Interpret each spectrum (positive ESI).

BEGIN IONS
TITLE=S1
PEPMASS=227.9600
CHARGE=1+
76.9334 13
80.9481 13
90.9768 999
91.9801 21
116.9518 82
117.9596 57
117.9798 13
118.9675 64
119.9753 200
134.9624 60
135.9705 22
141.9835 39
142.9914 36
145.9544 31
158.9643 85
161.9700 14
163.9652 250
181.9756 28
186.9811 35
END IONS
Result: Reads as inorganic or metal-containing ion. It comes off at 7.7 min.

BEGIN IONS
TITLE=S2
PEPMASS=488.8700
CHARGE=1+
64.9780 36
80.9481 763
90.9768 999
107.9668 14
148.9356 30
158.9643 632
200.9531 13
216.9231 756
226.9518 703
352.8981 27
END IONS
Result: Reads as inorganic or metal-containing ion. It comes off at 7.7 min.

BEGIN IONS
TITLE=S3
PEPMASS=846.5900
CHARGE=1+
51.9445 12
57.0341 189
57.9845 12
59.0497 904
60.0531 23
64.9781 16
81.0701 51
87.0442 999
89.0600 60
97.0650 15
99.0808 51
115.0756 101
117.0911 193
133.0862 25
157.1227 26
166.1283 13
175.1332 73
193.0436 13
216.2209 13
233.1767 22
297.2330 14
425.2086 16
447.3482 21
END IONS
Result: Small ions: 117.0911 C6H13O2+, 115.0756 C6H11O2+, 99.0808 C6H11O+, 89.0600 C4H9O2+, 87.0442 C4H7O2+, 81.0701 C6H9+, 59.0497 C3H7O+, 57.0341 C3H5O+. Formula: undetermined. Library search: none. It comes off at 7.5 min.

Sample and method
Organism: Homo sapiens
MS platform: Q Exactive
Study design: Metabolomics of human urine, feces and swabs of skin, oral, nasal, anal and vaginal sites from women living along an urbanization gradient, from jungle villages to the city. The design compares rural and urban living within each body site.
Sample metadata: material: standard mix of compounds; run type: standard; method: C18 positive ESI, Q Exactive
Dataset: Amerindians UrbanizationGradient
